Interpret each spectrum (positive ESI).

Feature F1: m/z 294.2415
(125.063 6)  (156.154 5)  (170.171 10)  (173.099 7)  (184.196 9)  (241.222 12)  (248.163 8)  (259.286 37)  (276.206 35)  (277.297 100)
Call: The ion is C18H32NO2+. This scan alone may not settle the call. Some main peaks are unassigned, so the spectrum may be mixed. RT = 1099 s

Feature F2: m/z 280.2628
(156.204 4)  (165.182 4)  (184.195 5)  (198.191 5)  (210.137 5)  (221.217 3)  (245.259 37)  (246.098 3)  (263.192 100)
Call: The ion is C18H34NO+. This scan alone may not settle the call. Some main peaks are unassigned, so the spectrum may be mixed. RT = 1101 s

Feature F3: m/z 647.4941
(151.096 3)  (165.112 3)  (184.073 7)  (194.115 25)(C9H17NNaO2+)  (206.115 13)(C10H17NNaO2+)  (220.130 100)(C11H19NNaO2+)  (233.138 16)(C11H21O5+)  (250.141 27)(C12H21NNaO3+)  (280.151 43)(C13H23NNaO4+)  (318.240 16)(C18H33NNaO2+)  (320.255 17)(C18H35NNaO2+)  (350.229 24)(C18H33NNaO4+)  (379.256 3)  (647.495 52)(C36H68N2NaO6+ precursor)
Call: Likely formula C36H68N2O6 ([M+Na]+, ion C36H68N2NaO6+). (p = 0.76). RT = 1104 s

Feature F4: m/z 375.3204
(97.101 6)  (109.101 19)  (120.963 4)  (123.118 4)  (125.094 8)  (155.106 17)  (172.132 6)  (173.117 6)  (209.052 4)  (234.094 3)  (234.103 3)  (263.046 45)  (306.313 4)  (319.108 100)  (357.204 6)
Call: Low-mass fragments fit 109.101 C8H13+, 97.101 C7H13+. RT = 1109 s

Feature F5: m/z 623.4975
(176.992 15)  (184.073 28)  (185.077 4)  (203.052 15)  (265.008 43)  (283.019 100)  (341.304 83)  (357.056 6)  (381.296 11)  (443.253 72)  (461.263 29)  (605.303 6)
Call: Ion formula probably C36H67N2O6+. This ion alone may not settle the call. Some main peaks are unassigned, so the spectrum may be mixed. RT = 1128 s

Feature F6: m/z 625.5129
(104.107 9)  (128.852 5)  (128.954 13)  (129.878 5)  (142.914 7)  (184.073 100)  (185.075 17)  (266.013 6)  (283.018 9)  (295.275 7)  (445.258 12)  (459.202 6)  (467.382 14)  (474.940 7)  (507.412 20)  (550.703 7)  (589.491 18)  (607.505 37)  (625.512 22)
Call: Precursor loses H2O to 607.505. Low-mass fragments fit 104.107 C5H14NO+. RT = 1132 s

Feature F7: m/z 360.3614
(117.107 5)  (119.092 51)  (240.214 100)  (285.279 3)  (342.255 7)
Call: Ion formula probably C25H46N+. RT = 1137 s

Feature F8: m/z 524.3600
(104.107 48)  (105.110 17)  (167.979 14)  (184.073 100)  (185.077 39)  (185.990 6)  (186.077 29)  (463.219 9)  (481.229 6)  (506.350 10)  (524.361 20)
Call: Ion formula probably C26H53NO7P+. Class: Glycerophospholipids. What was isolated is the M+2 isotope of that ion. (p = 0.90). RT = 1137 s

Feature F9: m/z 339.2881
(93.070 8)(C7H9+)  (95.085 25)(C7H11+)  (97.065 4)(C6H9O+)  (97.101 18)(C7H13+)  (107.085 9)(C8H11+)  (109.101 18)(C8H13+)  (111.080 4)(C7H11O+)  (111.117 8)(C8H15+)  (121.101 24)(C9H13+)  (123.117 7)(C9H15+)  (125.096 3)(C8H13O+)  (125.132 1)(C9H17+)  (135.117 21)(C10H15+)  (137.132 3)(C10H17+)  (139.111 5)(C9H15O+)  (149.132 12)(C11H17+ (loss of C10H22O3))  (151.148 2)(C11H19+ (loss of C10H20O3))  (153.127 4)(C10H17O+ (loss of C11H22O2))  (163.148 5)(C12H19+ (loss of C9H20O3))  (165.164 2)(C12H21+ (loss of C9H18O3))  (167.143 2)(C11H19O+ (loss of C10H20O2))  (170.154 10)  (177.164 3)(C13H21+ (loss of C8H18O3))  (191.179 1)(C14H23+ (loss of C7H16O3))  (205.195 1)(C15H25+ (loss of C6H14O3))  (247.241 6)(C18H31+ (loss of C3H8O3))  (265.252 7)(C18H33O+ (loss of C3H6O2))  (339.289 100)(C21H39O3+ precursor)
Call: Likely formula C21H40O4 ([M+H-H2O]+, ion C21H39O3+). (p = 0.84). RT = 1142 s

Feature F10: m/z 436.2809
(95.085 16)(C7H11+)  (98.984 50)(H4O4P+)  (106.860 7)  (109.076 9)  (109.100 10)(C8H13+)  (125.000 30)(C2H6O4P+)  (126.102 7)  (148.851 6)  (148.992 9)  (155.010 100)(C3H8O5P+)  (159.006 5)(C2H8O6P+)  (167.001 13)  (180.042 6)(C5H11NO4P+)  (184.073 23)(C5H15NO4P+)  (185.077 10)  (205.250 5)  (239.236 10)(C16H31O+ (loss of C5H12NO5P))  (264.267 18)(C18H34N+ (loss of C3H9O6P))  (266.866 6)  (282.279 64)(C18H36NO+ (loss of C3H7O5P))  (313.270 9)  (365.905 7)  (399.217 5)  (436.285 13)(C21H43NO6P+ precursor)
Call: Tentatively the lipid LPE O-16:2 (C21H42NO6P, [M+H]+). (p = 0.66). RT = 1144 s

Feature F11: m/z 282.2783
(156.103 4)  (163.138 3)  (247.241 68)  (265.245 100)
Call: The ion is C18H36NO+. This scan alone may not settle the call. RT = 1149 s

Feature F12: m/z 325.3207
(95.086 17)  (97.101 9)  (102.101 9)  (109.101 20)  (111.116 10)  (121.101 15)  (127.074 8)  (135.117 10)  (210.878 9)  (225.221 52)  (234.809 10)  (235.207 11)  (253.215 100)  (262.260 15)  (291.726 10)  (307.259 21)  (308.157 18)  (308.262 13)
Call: Ion formula probably C20H41N2O+. This scan alone may not settle the call. RT = 1157 s

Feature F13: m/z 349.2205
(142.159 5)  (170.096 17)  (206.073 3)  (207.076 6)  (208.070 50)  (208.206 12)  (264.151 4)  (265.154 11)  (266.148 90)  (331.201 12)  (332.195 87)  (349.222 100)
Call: Precursor loses NH3 to 332.195. Low-mass fragments fit 142.159 C9H20N+. Ranked ion formulas (unconfirmed): C16H30N4NaO3+ (76% of fragment height). RT = 1165 s

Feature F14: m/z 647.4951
(184.114 16)  (194.034 8)  (206.186 6)  (220.137 6)  (233.105 9)  (250.159 27)(C18H20N+)  (280.176 33)(C12H26NO6+)  (318.178 43)  (320.311 36)  (333.270 7)  (334.326 9)  (336.205 5)  (350.264 100)  (352.370 9)  (393.322 6)  (420.479 8)  (465.098 14)  (466.182 14)  (467.329 36)  (477.522 7)  (491.415 8)(C28H56N2NaO3+ (loss of C8H12O3))  (547.380 9)  (571.705 6)  (583.701 8)  (584.428 24)  (589.649 12)  (602.376 7)  (629.500 19)
Call: Likely formula C36H68N2O6 ([M+Na]+, ion C36H68N2NaO6+). This scan alone may not settle the call. (p = 0.71). RT = 1168 s

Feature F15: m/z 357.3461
(95.085 6)(C7H11+)  (106.857 4)  (107.985 5)  (115.039 62)  (150.018 5)  (211.189 5)  (241.812 6)  (280.262 6)(C18H34NO+ (loss of C3H11NO))  (282.278 45)(C18H36NO+ (loss of C3H9NO))  (287.006 13)  (296.294 100)(C19H38NO+ (loss of C2H7NO))  (299.867 6)  (340.291 7)  (357.349 28)(C21H45N2O2+ precursor)
Call: Ion formula probably C21H45N2O2+. This scan alone may not settle the call. (p = 0.69). RT = 1173 s.
Possible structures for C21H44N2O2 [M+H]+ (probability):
  27% 3-(hexadecanoylamino)-N,N-dimethylpropan-1-amine oxide, CCCCCCCCCCCCCCCC(=O)NCCC[N+](C)(C)[O-]
  73% none of these

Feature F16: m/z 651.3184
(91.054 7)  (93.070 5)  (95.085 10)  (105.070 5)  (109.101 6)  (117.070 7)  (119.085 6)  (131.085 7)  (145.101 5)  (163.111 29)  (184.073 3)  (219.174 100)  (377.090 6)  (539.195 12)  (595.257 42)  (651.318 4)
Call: Precursor loses C4H8 to 595.257. Ranked ion formulas (unconfirmed): C30H51O15+ (100% of fragment height). Top candidate: [M+H]+ of C30H50O15. Assuming C30H51O15+: peaks explained: 595.257 C26H43O15+, 539.195 C22H35O15+, 377.090 C11H21O14+, 219.174 C15H23O+, 163.111 C11H15O+, 145.101 C11H13+, 131.085 C10H11+, 119.085 C9H11+, 117.070 C9H9+, 109.101 C8H13+, 105.070 C8H9+, 95.085 C7H11+, 93.070 C7H9+, 91.054 C7H7+. RT = 1177 s

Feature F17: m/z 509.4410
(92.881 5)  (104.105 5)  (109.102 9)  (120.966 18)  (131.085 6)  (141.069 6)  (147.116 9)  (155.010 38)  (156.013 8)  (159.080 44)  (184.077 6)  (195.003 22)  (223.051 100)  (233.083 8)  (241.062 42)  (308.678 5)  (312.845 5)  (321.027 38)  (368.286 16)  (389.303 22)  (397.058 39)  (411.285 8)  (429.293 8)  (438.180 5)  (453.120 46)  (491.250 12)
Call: Low-mass fragments fit 147.116 C11H15+, 141.069 C11H9+, 131.085 C10H11+. RT = 1184 s

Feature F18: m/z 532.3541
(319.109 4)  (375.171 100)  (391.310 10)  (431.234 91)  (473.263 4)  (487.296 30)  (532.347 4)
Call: Precursor loses C2H7N to 487.296. Ranked ion formulas (unconfirmed): C31H51NO4P+ (91% of fragment height). RT = 1190 s

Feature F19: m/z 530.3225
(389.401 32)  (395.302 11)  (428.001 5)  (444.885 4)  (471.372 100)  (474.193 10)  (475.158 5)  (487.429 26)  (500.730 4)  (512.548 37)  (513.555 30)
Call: The ion is C27H49NO7P+. This scan alone may not settle the call. RT = 1206 s

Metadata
Organism: Mus musculus
MS platform: LTQ Orbitrap Velos
Material: brain cortex
Treatment: mock (PBS)
Strain: C57BL/6J
Time: 4 days
Extract: MPLEx chloroform/methanol, lipid phase
Method: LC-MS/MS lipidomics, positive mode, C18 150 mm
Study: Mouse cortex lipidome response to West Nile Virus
Tags: omics, lipidomics, WNV
Accession: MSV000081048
